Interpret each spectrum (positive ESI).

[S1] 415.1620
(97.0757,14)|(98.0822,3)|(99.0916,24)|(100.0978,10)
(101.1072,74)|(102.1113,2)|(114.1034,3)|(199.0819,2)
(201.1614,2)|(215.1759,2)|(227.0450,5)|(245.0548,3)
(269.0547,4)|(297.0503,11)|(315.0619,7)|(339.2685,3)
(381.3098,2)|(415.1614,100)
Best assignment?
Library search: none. Tentative formulas, best first: C20H23N4O6+, score 0.12. Fragments with one fitting formula: 101.1072 C5H13N2+, 99.0916 C5H11N2+, 97.0757 C5H9N2+. Eluted at 3.3 min.

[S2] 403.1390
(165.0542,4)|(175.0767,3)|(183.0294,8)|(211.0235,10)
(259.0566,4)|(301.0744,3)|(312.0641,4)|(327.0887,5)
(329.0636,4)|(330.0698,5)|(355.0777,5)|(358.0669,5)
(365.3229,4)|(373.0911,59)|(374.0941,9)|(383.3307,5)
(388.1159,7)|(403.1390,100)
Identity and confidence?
[M+H]+ of C21H22O8; best candidate, uncertain: Nobiletin, COc1ccc(-c2cc(=O)c3c(OC)c(OC)c(OC)c(OC)c3o2)cc1OC. Class: Flavonoids. (p = 0.56). Eluted at 3.3 min.
Annotated peaks: 403.1390: precursor; 388.1159: C20H20O8+•; 373.0911: C19H17O8+ (loss of C2H6); 329.0636: C17H13O7+ (loss of C4H10O); 211.0235: C9H7O6+ (loss of C12H16O2); 183.0294: C8H7O5+; 165.0542: C9H9O3+
Structure candidates for C21H22O8 [M+H]+, most likely first: Nobiletin, COc1ccc(-c2cc(=O)c3c(OC)c(OC)c(OC)c(OC)c3o2)cc1OC: 0.56; COc1ccc(OC)c(-c2cc(=O)c3c(OC)c(OC)c(OC)c(OC)c3o2)c1: 0.12; 2-(2,6-dimethoxyphenyl)-5,6,7,8-tetramethoxychromen-4-one, COc1cccc(OC)c1-c1cc(=O)c2c(OC)c(OC)c(OC)c(OC)c2o1: 0.05; 2-(2,4-dimethoxyphenyl)-5,6,7,8-tetramethoxychromen-4-one, COc1ccc(-c2cc(=O)c3c(OC)c(OC)c(OC)c(OC)c3o2)c(OC)c1: 0.03; not listed: 0.24

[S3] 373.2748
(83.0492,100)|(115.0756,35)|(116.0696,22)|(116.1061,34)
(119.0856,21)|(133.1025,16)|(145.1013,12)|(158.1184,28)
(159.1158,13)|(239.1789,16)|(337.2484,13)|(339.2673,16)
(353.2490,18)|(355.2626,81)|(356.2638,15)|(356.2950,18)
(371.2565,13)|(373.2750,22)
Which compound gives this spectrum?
Tentative composition C24H37O3+. (p = 0.70). Eluted at 3.3 min.
Annotated peaks: 373.2750: precursor; 355.2626: C24H35O2+ (loss of H2O); 239.1789: C18H23+ (loss of C6H14O3); 159.1158: C12H15+; 145.1013: C11H13+; 119.0856: C9H11+; 115.0756: C6H11O2+; 83.0492: C5H7O+

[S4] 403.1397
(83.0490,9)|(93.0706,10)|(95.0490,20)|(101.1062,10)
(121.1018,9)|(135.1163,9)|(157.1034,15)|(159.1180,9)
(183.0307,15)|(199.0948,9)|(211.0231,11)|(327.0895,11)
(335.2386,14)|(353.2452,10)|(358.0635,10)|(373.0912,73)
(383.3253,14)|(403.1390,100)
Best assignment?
Tentatively Nobiletin, COc1ccc(-c2cc(=O)c3c(OC)c(OC)c(OC)c(OC)c3o2)cc1OC or a related isomer (C21H22O8, [M+H]+). Class: Flavonoids. (p = 0.56). Eluted at 3.3 min.
Annotated peaks: 403.1390: precursor; 373.0912: C19H17O8+ (loss of C2H6); 211.0231: C9H7O6+ (loss of C12H16O2); 199.0948: C10H15O4+; 135.1163: C10H15+; 121.1018: C9H13+; 95.0490: C6H7O+; 93.0706: C7H9+; 83.0490: C5H7O+
Structure candidates for C21H22O8 [M+H]+, most likely first: Nobiletin, COc1ccc(-c2cc(=O)c3c(OC)c(OC)c(OC)c(OC)c3o2)cc1OC: 0.29; COc1ccc(OC)c(-c2cc(=O)c3c(OC)c(OC)c(OC)c(OC)c3o2)c1: 0.14; not listed: 0.57

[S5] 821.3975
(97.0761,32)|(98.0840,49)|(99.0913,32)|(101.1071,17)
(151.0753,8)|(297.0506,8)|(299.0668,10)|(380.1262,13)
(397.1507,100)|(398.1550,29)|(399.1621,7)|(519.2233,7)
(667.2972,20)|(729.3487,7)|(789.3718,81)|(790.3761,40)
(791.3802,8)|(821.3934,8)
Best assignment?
[M+H]+ of C43H56N4O12; best candidate, uncertain: COC1C=COC2(C)Oc3c(C)c(O)c4c(c3C2=O)C(=O)C(C=NN2CCN(C)CC2)=C(NC(=O)C(C)=CC=CC(C)C(O)C(C)C(O)C(C)C(OC(C)=O)C1C)C4=O. Class: Naphthofurans. (p = 0.58). Eluted at 3.4 min.
Annotated peaks: 821.3934: precursor; 789.3718: C42H53N4O11+ (loss of CH4O); 729.3487: C40H49N4O9+ (loss of C3H8O3); 667.2972: C34H43N4O10+ (loss of C9H14O2); 380.1262: C25H18NO3+; 299.0668: C15H11N2O5+; 151.0753: C9H11O2+; 101.1071: C5H13N2+; 99.0913: C5H11N2+; 97.0761: C5H9N2+
Structure candidates for C43H56N4O12 [M+H]+, most likely first: COC1C=COC2(C)Oc3c(C)c(O)c4c(c3C2=O)C(=O)C(C=NN2CCN(C)CC2)=C(NC(=O)C(C)=CC=CC(C)C(O)C(C)C(O)C(C)C(OC(C)=O)C1C)C4=O: 0.58; COC1C=COC2(C)OC3C#CC(=O)c4c(O)c(c(C=NN5CCN(C)CC5)c(O)c4C3=C2O)NC(=O)C(C)=CC=CC(C)C(O)C(C)C(O)C(C)C(OC(C)=O)C1C: 0.04; COC1C=COC2(C)Oc3c(C)c(O)c4c(O)c(c(C=NN=CN5CCCC5)c(O)c4c3C2=O)NC(=O)C(C)=CC=CC(C)C(O)C(C)C(O)C(C)C(OC(C)=O)C1C: 0.03; not listed: 0.35

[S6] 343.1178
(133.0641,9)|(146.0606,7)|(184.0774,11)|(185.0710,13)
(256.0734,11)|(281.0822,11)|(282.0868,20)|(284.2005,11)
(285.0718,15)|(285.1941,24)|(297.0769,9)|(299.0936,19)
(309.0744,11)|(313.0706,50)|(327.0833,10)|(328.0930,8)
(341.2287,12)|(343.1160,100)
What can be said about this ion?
Likely formula C19H18O6 ([M+H]+, ion C19H19O6+). Eluted at 3.4 min.

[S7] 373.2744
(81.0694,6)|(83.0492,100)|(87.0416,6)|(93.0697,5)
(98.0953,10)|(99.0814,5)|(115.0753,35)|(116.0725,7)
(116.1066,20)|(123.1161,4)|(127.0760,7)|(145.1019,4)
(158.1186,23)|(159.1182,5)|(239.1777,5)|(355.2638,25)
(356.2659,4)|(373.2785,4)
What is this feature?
Tentative composition C24H37O3+. (p = 0.70). Eluted at 3.4 min.
Annotated peaks: 355.2638: C24H35O2+ (loss of H2O); 239.1777: C18H23+ (loss of C6H14O3); 127.0760: C7H11O2+; 123.1161: C9H15+; 115.0753: C6H11O2+; 93.0697: C7H9+; 83.0492: C5H7O+; 81.0694: C6H9+

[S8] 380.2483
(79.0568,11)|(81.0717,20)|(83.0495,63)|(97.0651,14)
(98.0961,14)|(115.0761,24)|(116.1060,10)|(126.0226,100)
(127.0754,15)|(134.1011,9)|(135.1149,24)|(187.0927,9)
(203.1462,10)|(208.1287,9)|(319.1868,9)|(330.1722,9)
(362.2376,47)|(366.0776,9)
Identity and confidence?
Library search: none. Tentative formulas, best first: C18H38NO5S+, score 0.08. Neutral losses: H2O to 362.2376. Fragments with one fitting formula: 115.0761 C6H11O2+, 98.0961 C6H12N+, 97.0651 C6H9O+, 83.0495 C5H7O+. Eluted at 3.5 min.

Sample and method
Sample origin: Homo sapiens
MS platform: maXis
This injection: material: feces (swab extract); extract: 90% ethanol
Data set: AMG 500 09202016
Accession: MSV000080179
